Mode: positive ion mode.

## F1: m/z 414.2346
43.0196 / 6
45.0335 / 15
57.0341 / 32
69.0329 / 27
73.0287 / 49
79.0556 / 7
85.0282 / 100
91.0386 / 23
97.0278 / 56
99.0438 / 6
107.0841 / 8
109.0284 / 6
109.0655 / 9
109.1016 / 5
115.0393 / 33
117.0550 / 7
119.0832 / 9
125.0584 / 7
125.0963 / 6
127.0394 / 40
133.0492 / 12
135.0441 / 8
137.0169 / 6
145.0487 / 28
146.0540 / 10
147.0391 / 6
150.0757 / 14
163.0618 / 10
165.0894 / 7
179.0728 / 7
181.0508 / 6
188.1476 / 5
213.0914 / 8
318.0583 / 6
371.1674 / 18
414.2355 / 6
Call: [M+NH4]+ of C17H32O10; a weak lead is hexyl 6-O-pentopyranosylhexopyranoside, CCCCCCOC1OC(COC2OCC(O)C(O)C2O)C(O)C(O)C1O or something close to it. Retention time: 3.1 min.
Peak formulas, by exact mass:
m/z 45.0335 C2H5O+
m/z 57.0341 C3H5O+
m/z 69.0329 C4H5O+
m/z 73.0287 C3H5O2+
m/z 85.0282 C4H5O2+
m/z 91.0386 C3H7O3+
m/z 97.0278 C5H5O2+
m/z 99.0438 C5H7O2+
m/z 109.0284 C6H5O2+
m/z 109.0655 C7H9O+
m/z 109.1016 C8H13+
m/z 115.0393 C5H7O3+
m/z 117.0550 C5H9O3+
m/z 125.0963 C8H13O+
m/z 127.0394 C6H7O3+
m/z 133.0492 C5H9O4+
m/z 135.0441 C8H7O2+
m/z 150.0757 C5H12NO4+
m/z 181.0508 C9H9O4+
m/z 213.0914 C14H13O2+
m/z 414.2355 precursor
Chance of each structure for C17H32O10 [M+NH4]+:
hexyl 6-O-pentopyranosylhexopyranoside, CCCCCCOC1OC(COC2OCC(O)C(O)C2O)C(O)C(O)C1O 57%
1-Hexanol arabinosylglucoside, CCCCCCOC1OC(COC2OC(CO)C(O)C2O)C(O)C(O)C1O 3%
other 40%

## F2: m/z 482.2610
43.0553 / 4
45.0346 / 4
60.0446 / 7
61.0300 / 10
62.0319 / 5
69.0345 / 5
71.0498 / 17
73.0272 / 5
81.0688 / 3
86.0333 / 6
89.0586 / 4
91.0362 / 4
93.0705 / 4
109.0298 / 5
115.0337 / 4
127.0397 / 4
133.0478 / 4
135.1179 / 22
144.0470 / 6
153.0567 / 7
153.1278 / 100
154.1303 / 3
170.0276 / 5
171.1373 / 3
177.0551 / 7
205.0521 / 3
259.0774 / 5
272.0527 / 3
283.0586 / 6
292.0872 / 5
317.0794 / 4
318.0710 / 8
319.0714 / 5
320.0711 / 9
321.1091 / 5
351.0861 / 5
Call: Small ions: 135.1179 C10H15+, 71.0498 C4H7O+, 60.0446 C2H6NO+. Retention time: 3.1 min.

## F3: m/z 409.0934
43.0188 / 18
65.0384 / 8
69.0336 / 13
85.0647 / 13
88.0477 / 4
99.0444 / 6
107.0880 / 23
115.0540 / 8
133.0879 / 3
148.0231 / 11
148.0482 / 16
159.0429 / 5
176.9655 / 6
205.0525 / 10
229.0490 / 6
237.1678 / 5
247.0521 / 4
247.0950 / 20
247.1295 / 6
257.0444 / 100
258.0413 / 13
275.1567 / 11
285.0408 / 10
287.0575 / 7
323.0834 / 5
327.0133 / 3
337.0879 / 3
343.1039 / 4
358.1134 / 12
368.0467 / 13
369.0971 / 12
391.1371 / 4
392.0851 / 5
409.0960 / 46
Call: C22H17O8+; most likely C22H16O8 as [M+H]+. No structure assigned. A better scan would help confirm this. Retention time: 3.1 min.
Peak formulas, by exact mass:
m/z 43.0188 C2H3O+
m/z 65.0384 C5H5+
m/z 69.0336 C4H5O+
m/z 99.0444 C5H7O2+
m/z 115.0540 C9H7+
m/z 229.0490 C13H9O4+
m/z 257.0444 C14H9O5+
m/z 285.0408 C15H9O6+
m/z 409.0960 precursor
Chance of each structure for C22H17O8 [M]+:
Oc1cc(O)c2cc3c4c(c(O)cc3[o+]c2c1)CC(O)C(c1ccc(O)c(O)c1)O4 13%
other 87%

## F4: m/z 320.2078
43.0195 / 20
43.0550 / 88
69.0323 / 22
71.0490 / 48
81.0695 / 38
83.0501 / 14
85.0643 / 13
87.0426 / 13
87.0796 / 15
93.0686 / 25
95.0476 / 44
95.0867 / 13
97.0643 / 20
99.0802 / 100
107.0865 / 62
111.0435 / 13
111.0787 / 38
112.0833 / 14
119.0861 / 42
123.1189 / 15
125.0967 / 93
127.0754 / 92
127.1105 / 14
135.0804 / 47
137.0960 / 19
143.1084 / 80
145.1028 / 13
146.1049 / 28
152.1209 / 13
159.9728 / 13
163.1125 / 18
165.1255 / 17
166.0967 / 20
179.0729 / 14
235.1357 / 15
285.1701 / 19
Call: Tentative composition C15H30NO6+. This spectrum alone may not be enough to confirm it. Retention time: 3.1 min.
Peak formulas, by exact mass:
m/z 43.0550 C3H7+
m/z 71.0490 C4H7O+
m/z 81.0695 C6H9+
m/z 83.0501 C5H7O+
m/z 85.0643 C5H9O+
m/z 95.0867 C7H11+
m/z 97.0643 C6H9O+
m/z 99.0802 C6H11O+
m/z 107.0865 C8H11+
m/z 111.0435 C6H7O2+
m/z 119.0861 C9H11+
m/z 125.0967 C8H13O+
m/z 127.0754 C7H11O2+
m/z 135.0804 C9H11O+
m/z 137.0960 C9H13O+
m/z 163.1125 C11H15O+
m/z 285.1701 C15H25O5+
Chance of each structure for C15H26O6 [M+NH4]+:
CC1(C)OCC(C2OC(C)(C)OC2C2COC(C)(C)O2)O1 10%
COC1(C)C(C)(C2COC(C)(C)O2)OC2(C)OCOC21C 5%
other 85%

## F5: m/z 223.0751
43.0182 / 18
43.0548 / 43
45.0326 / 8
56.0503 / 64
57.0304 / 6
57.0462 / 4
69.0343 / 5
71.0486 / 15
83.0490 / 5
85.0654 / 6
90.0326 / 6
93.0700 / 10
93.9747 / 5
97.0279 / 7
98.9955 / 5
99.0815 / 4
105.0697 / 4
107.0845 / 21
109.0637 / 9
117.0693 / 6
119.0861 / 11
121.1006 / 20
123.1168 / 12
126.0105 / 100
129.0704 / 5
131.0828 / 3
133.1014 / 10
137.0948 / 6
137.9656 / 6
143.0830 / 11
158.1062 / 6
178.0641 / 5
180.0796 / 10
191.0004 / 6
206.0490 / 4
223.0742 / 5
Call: [M+H]+ of C10H11ClN4; best candidate, uncertain: Acetamiprid, CC(=NC#N)N(C)Cc1ccc(Cl)nc1. Retention time: 3.3 min.
Peak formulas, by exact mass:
m/z 43.0548 C3H7+
m/z 56.0503 C3H6N+
m/z 93.0700 C7H9+
m/z 126.0105 C6H5ClN+
m/z 223.0742 precursor
Chance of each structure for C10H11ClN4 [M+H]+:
Acetamiprid, CC(=NC#N)N(C)Cc1ccc(Cl)nc1 58%
other 42%

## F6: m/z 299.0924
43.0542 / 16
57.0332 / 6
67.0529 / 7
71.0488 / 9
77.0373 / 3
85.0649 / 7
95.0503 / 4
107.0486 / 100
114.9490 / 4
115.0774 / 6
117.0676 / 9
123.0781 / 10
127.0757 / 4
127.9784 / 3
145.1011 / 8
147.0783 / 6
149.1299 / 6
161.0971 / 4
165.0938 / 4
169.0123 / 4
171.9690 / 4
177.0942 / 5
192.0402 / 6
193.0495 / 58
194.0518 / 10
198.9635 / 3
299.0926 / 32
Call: C17H15O5+; most likely C17H14O5 as [M+H]+. No structure assigned. Retention time: 3.3 min.
Peak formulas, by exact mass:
m/z 43.0542 C3H7+
m/z 57.0332 C3H5O+
m/z 71.0488 C4H7O+
m/z 85.0649 C5H9O+
m/z 95.0503 C6H7O+
m/z 107.0486 C7H7O+
m/z 193.0495 C10H9O4+
m/z 299.0926 precursor

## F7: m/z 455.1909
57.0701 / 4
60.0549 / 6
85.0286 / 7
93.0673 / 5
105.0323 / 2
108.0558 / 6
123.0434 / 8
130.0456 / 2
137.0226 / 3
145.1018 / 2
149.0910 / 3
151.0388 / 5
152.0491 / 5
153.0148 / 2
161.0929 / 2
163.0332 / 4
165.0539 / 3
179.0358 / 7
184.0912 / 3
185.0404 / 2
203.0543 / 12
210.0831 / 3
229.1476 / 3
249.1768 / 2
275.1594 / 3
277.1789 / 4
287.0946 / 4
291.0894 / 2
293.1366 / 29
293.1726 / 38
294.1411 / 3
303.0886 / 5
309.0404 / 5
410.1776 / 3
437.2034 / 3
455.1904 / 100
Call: Neutral losses: C6H10O5 to 293.1366. Small ions: 85.0286 C4H5O2+, 57.0701 C4H9+. Retention time: 3.3 min.

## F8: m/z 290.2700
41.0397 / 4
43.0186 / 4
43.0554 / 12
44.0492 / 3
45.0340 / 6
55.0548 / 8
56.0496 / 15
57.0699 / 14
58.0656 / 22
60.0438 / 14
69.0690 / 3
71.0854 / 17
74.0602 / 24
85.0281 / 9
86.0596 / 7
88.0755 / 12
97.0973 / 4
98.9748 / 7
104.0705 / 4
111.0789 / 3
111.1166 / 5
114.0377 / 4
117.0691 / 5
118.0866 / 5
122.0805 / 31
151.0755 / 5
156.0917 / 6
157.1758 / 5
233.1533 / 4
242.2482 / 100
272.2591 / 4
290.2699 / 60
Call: Tentative composition C16H36NO3+. Retention time: 4.6 min.
Peak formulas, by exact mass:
m/z 45.0340 C2H5O+
m/z 55.0548 C4H7+
m/z 56.0496 C3H6N+
m/z 57.0699 C4H9+
m/z 58.0656 C3H8N+
m/z 60.0438 C2H6NO+
m/z 71.0854 C5H11+
m/z 74.0602 C3H8NO+
m/z 85.0281 C4H5O2+
m/z 86.0596 C4H8NO+
m/z 88.0755 C4H10NO+
m/z 104.0705 C4H10NO2+
m/z 111.1166 C8H15+
m/z 118.0866 C5H12NO2+
m/z 122.0805 C4H12NO3+
m/z 242.2482 C15H32NO+
m/z 272.2591 C16H34NO2+
m/z 290.2699 precursor
Chance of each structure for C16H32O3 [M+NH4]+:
hydroxyhexadecanoate, CCCCCCCCCCCCCCC(O)C(=O)O 7%
16-hydroxypalmitic acid, O=C(O)CCCCCCCCCCCCCCCO 3%
other 90%

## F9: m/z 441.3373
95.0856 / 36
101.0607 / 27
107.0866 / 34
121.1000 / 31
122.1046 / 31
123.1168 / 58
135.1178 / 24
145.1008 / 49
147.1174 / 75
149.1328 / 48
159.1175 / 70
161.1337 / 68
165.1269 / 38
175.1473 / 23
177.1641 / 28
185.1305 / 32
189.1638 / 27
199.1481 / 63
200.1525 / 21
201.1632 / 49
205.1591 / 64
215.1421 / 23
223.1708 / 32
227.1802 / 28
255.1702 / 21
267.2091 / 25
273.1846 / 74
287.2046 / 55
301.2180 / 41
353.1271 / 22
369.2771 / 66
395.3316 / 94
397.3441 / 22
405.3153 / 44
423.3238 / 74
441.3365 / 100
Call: Composition C29H45O3+; not identified further. A better scan would help confirm this. Retention time: 5.1 min.
Peak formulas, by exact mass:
m/z 95.0856 C7H11+
m/z 101.0607 C5H9O2+
m/z 107.0866 C8H11+
m/z 123.1168 C9H15+
m/z 135.1178 C10H15+
m/z 145.1008 C11H13+
m/z 147.1174 C11H15+
m/z 149.1328 C11H17+
m/z 159.1175 C12H15+
m/z 161.1337 C12H17+
m/z 165.1269 C11H17O+
m/z 177.1641 C13H21+
m/z 189.1638 C14H21+
m/z 199.1481 C15H19+
m/z 201.1632 C15H21+
m/z 205.1591 C14H21O+
m/z 223.1708 C14H23O2+
m/z 227.1802 C17H23+
m/z 273.1846 C18H25O2+
m/z 301.2180 C20H29O2+
m/z 395.3316 C28H43O+
m/z 405.3153 C29H41O+
m/z 441.3365 precursor

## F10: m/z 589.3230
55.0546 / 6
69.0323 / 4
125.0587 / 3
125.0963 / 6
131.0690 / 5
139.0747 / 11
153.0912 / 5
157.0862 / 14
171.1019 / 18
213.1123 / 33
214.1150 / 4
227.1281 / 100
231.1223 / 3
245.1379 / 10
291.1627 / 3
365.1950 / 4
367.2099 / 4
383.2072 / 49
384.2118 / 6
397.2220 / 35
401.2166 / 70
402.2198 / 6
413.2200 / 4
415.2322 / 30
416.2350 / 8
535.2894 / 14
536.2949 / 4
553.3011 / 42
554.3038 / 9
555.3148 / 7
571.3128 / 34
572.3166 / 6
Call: Tentative composition C29H49O12+. Retention time: 5.1 min.
Peak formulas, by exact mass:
m/z 55.0546 C4H7+
m/z 125.0963 C8H13O+
m/z 139.0747 C8H11O2+
m/z 153.0912 C9H13O2+
m/z 157.0862 C8H13O3+
m/z 171.1019 C9H15O3+
m/z 213.1123 C11H17O4+
m/z 227.1281 C12H19O4+
m/z 245.1379 C12H21O5+
m/z 383.2072 C20H31O7+
m/z 397.2220 C21H33O7+
m/z 401.2166 C20H33O8+
m/z 413.2200 C21H33O8+
m/z 415.2322 C21H35O8+
m/z 535.2894 C29H43O9+
m/z 553.3011 C29H45O10+
m/z 571.3128 C29H47O11+

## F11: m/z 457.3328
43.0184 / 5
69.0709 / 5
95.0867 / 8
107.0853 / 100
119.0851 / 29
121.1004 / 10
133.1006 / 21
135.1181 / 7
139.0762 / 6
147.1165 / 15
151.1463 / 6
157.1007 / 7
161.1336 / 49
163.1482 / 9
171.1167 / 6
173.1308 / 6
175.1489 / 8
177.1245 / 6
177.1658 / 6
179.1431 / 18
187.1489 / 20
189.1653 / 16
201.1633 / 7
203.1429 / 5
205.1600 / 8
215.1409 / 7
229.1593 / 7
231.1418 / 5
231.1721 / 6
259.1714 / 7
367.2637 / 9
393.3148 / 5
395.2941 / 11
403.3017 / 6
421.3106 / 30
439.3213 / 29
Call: Tentative composition C29H45O4+. A better scan would help confirm this. Retention time: 5.2 min.
Peak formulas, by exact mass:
m/z 43.0184 C2H3O+
m/z 69.0709 C5H9+
m/z 95.0867 C7H11+
m/z 107.0853 C8H11+
m/z 119.0851 C9H11+
m/z 121.1004 C9H13+
m/z 133.1006 C10H13+
m/z 135.1181 C10H15+
m/z 139.0762 C8H11O2+
m/z 147.1165 C11H15+
m/z 157.1007 C12H13+
m/z 161.1336 C12H17+
m/z 163.1482 C12H19+
m/z 171.1167 C13H15+
m/z 175.1489 C13H19+
m/z 179.1431 C12H19O+
m/z 187.1489 C14H19+
m/z 189.1653 C14H21+
m/z 201.1633 C15H21+
m/z 203.1429 C14H19O+
m/z 205.1600 C14H21O+
m/z 229.1593 C16H21O+
m/z 259.1714 C17H23O2+
m/z 367.2637 C25H35O2+
m/z 393.3148 C28H41O+
m/z 395.2941 C27H39O2+
m/z 403.3017 C29H39O+
m/z 421.3106 C29H41O2+
m/z 439.3213 C29H43O3+

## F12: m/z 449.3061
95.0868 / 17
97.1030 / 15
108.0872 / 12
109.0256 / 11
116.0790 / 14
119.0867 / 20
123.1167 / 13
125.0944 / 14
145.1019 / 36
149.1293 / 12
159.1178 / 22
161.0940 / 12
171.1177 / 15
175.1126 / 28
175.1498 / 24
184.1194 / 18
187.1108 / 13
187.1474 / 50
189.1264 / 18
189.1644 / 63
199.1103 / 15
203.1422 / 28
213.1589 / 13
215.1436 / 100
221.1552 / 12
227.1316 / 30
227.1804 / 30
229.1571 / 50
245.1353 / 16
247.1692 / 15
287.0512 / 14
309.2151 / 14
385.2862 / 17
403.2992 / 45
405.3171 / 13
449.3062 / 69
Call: Tentative composition C30H41O3+. Retention time: 5.2 min.
Peak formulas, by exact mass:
m/z 119.0867 C9H11+
m/z 123.1167 C9H15+
m/z 145.1019 C11H13+
m/z 159.1178 C12H15+
m/z 171.1177 C13H15+
m/z 175.1126 C12H15O+
m/z 187.1474 C14H19+
m/z 189.1644 C14H21+
m/z 203.1422 C14H19O+
m/z 215.1436 C15H19O+
m/z 221.1552 C14H21O2+
m/z 227.1804 C17H23+
m/z 247.1692 C16H23O2+
m/z 403.2992 C29H39O+
m/z 405.3171 C29H41O+
m/z 449.3062 precursor

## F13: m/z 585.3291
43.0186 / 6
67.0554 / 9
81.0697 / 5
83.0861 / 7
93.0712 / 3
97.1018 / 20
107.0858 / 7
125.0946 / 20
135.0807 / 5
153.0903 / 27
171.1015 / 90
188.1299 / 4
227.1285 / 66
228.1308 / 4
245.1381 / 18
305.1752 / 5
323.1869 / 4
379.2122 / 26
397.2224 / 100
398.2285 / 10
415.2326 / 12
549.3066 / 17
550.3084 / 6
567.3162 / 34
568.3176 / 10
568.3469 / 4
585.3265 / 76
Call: Tentative composition C30H49O11+. Retention time: 5.3 min.
Peak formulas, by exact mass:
m/z 43.0186 C2H3O+
m/z 67.0554 C5H7+
m/z 81.0697 C6H9+
m/z 83.0861 C6H11+
m/z 97.1018 C7H13+
m/z 107.0858 C8H11+
m/z 135.0807 C9H11O+
m/z 171.1015 C9H15O3+
m/z 227.1285 C12H19O4+
m/z 245.1381 C12H21O5+
m/z 305.1752 C18H25O4+
m/z 379.2122 C21H31O6+
m/z 397.2224 C21H33O7+
m/z 415.2326 C21H35O8+
m/z 549.3066 C30H45O9+
m/z 567.3162 C30H47O10+
m/z 585.3265 precursor

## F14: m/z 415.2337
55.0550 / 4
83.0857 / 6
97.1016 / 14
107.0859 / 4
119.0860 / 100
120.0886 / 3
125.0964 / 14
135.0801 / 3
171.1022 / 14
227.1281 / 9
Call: Formula candidates: C21H35O8+ 0.80; C22H31N4O4+ 0.08. The first would be C21H34O8 as [M+H]+. Assuming C21H35O8+: fragments: 227.1281 C12H19O4+, 171.1022 C9H15O3+, 125.0964 C8H13O+, 119.0860 C9H11+, 107.0859 C8H11+, 97.1016 C7H13+, 83.0857 C6H11+, 55.0550 C4H7+. Retention time: 5.3 min.

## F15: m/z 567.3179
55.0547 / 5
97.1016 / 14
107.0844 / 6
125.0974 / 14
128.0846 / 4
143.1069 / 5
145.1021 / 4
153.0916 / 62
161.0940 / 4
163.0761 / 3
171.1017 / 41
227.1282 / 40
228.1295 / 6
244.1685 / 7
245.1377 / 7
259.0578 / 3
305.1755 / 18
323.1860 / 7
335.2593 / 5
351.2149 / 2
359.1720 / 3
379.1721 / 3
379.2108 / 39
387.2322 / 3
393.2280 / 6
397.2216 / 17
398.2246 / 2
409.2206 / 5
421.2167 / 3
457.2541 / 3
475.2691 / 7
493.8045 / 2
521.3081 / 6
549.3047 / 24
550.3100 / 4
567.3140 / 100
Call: Neutral losses: H2O to 549.3047. Formula candidates: C30H47O10+ 0.83. Assuming C30H47O10+: peaks explained: 549.3047 C30H45O9+, 475.2691 C27H39O7+, 409.2206 C22H33O7+, 397.2216 C21H33O7+, 393.2280 C22H33O6+, 387.2322 C27H31O2+, 379.2108 C21H31O6+, 359.1720 C17H27O8+, 335.2593 C21H35O3+, 323.1860 C18H27O5+, 305.1755 C18H25O4+, 245.1377 C12H21O5+, 227.1282 C12H19O4+, 171.1017 C9H15O3+, 163.0761 C10H11O2+, 153.0916 C9H13O2+, 145.1021 C11H13+, 143.1069 C8H15O2+, 97.1016 C7H13+, 55.0547 C4H7+. Retention time: 5.4 min.

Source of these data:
Sample metadata: method: positive ESI, C18, iterative data-dependent MS/MS, collision energy 20 eV; run type: pooled QC
Study: Apple Fruit Methanolic Extraction of Metabolites - Data Dependent LC-MSMS
Accession: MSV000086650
